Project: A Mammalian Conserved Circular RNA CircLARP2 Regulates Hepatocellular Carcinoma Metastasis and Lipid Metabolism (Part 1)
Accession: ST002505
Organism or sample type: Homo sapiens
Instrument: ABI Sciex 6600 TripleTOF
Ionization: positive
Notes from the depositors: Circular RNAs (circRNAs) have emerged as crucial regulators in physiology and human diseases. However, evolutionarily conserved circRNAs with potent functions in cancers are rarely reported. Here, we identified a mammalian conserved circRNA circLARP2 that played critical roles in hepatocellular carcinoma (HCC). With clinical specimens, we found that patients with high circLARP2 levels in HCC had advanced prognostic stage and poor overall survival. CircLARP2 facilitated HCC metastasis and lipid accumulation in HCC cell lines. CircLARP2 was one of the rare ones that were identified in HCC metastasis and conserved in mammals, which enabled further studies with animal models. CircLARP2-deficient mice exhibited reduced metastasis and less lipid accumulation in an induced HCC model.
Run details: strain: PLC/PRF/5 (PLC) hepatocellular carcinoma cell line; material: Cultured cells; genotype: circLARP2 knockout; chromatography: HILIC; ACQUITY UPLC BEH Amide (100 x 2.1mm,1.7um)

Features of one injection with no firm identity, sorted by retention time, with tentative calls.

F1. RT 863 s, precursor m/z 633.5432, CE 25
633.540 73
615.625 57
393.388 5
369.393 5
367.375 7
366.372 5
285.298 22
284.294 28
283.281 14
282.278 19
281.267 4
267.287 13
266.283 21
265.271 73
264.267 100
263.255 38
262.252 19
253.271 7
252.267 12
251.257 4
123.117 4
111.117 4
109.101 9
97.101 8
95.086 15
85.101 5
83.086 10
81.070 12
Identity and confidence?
Small ions: 109.101 C8H13+, 97.101 C7H13+, 95.086 C7H11+, 83.086 C6H11+, 81.070 C6H9+. The spectrum may be mixed.

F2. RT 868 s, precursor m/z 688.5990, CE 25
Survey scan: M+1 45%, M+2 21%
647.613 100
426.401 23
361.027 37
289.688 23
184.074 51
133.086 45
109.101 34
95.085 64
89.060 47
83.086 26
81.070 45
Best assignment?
Small ions: 133.086 C6H13O3+, 109.101 C8H13+, 95.085 C7H11+, 89.060 C4H9O2+, 83.086 C6H11+, 81.070 C6H9+.

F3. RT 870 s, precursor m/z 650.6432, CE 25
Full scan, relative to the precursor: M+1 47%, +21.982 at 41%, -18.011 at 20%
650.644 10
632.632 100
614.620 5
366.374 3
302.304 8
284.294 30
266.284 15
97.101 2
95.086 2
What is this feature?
Composition C42H84NO3+; not identified further.

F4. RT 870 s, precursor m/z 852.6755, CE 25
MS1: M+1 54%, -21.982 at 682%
852.678 96 C48H96NNaO7P+ (precursor)
793.609 100 C45H87NaO7P+ loss of C3H9N
669.627 36
668.629 3
647.632 20
184.073 7
146.981 29 C2H5NaO4P+
86.097 20 C5H12N+
85.102 7 C6H13+
What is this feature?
Likely formula C48H96NO7P ([M+Na]+, ion C48H96NNaO7P+). Class: Glycerophospholipids. Confidence 0.77.

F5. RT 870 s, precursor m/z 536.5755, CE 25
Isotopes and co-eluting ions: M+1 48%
536.576 73 C36H74NO+ (precursor)
299.061 8
284.294 95 C18H38NO+
256.263 100 C16H34NO+
167.056 2
85.102 6 C6H13+
What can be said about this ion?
Tentative composition C36H74NO+. Confidence 0.60.
Candidates for C36H73NO [M+H]+, with the chance of each: CCCCCCCCCCCCCCCCCCCCNC(=O)CCCCCCCCCCCCCCC (in silico) (0.12); N-octadecyloctadecanamide, CCCCCCCCCCCCCCCCCCNC(=O)CCCCCCCCCCCCCCCCC (0.10); not listed (0.78)

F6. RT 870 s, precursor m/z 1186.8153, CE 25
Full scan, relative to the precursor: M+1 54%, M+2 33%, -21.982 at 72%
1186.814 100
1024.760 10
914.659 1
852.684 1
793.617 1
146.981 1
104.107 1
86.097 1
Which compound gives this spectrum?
Composition C62H117NNaO18+; not identified further. Another ion of the same compound would help confirm this.

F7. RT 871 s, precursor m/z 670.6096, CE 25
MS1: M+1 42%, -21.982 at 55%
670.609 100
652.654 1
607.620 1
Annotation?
Composition C42H81NNaO3+; not identified further. Another ion of the same compound would help confirm this.

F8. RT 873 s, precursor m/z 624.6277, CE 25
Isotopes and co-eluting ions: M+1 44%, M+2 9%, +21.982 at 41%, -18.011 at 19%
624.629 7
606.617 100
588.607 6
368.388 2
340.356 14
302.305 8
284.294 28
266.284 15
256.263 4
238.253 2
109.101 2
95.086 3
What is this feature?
Tentatively the lipid Cer 40:0;O2 (C40H81NO3, [M+H]+).

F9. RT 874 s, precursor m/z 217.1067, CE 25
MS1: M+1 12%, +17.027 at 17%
217.106 100 C10H17O5+ (precursor)
199.148 2
199.096 9 C10H15O4+ loss of H2O
173.080 62 C8H13O4+ loss of C2H4O
161.132 4
155.070 70 C8H11O3+ loss of C2H6O2
147.117 3
143.070 5 C7H11O3+ loss of C3H6O2
135.116 2
133.101 5
129.054 9 C6H9O3+ loss of C4H8O2
127.075 2
125.060 1
121.101 2
119.085 2
111.080 2
111.044 25 C6H7O2+
101.060 4 C5H9O2+
95.086 2
90.977 12
89.060 7 C4H9O2+
85.065 2
83.086 3
83.050 3 C5H7O+
81.070 2
80.948 34
What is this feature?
Likely formula C10H16O5 ([M+H]+, ion C10H17O5+). Confidence 0.80.
Candidates, with the chance of each: Lactone G (AA-DEG), O=C1CCCCC(=O)OCCOCCO1 as [M+H]+ (0.29); bis(2-hydroxyethyl) hexanedioate, O=C(CCCCC(=O)OCCO)OCCO as [M+H-H2O]+ (0.05); not listed (0.66)

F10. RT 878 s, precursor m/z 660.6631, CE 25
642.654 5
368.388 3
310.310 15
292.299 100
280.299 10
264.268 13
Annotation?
Composition C44H86NO2+; not identified further. The spectrum may be mixed.

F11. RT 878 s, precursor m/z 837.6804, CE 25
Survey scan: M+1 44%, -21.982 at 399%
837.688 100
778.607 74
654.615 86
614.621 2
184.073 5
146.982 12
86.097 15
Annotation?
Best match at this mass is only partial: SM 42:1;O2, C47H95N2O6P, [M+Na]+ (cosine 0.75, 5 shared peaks). Small ions: 86.097 C5H12N+.

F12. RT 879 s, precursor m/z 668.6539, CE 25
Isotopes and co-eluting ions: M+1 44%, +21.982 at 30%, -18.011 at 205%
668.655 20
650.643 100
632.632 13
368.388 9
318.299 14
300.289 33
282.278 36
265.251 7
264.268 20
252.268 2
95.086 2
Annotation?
Composition C42H86NO4+; not identified further.

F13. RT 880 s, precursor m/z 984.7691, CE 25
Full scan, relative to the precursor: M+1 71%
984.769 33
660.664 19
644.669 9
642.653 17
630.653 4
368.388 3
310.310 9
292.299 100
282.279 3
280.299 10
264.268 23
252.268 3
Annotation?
Composition C56H106NO12+; not identified further.

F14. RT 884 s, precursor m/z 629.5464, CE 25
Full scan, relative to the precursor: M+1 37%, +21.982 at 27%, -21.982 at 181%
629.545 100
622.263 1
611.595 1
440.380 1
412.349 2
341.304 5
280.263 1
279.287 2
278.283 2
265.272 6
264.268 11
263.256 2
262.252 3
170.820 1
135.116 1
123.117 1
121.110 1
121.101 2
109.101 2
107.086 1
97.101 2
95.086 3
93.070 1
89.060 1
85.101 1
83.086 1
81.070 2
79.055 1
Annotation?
Composition C39H74NaO4+; not identified further. Another ion of the same compound would help confirm this.

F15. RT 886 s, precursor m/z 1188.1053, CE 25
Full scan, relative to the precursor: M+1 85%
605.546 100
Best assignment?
Composition C74H148NaO8+; not identified further. Another ion of the same compound would help confirm this. Some main peaks are unassigned, so the spectrum may be mixed.

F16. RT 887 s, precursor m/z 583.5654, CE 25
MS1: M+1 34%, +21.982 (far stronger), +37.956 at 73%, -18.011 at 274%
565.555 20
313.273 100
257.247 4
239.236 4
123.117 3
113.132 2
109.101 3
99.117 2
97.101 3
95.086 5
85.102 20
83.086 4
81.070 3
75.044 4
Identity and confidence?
Composition C37H75O4+; not identified further.

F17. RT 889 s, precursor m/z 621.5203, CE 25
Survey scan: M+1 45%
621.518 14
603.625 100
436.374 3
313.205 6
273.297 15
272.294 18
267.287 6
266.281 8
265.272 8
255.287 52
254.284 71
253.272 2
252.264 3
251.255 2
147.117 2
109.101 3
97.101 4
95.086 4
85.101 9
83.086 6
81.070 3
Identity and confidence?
Composition C37H74KO4+; not identified further. Another ion of the same compound would help confirm this. Some main peaks are unassigned, so the spectrum may be mixed.

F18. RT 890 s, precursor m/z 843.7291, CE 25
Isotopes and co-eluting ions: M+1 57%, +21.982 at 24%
184.073 100 C5H15NO4P+
86.097 3
Identity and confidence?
Composition C49H100N2O6P+; not identified further. Confidence 0.98.

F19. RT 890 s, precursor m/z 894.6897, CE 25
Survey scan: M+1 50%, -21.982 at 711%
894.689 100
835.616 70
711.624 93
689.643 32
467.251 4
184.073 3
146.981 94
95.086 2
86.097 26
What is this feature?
Composition C50H98NNaO8P+; not identified further. Another ion of the same compound would help confirm this.
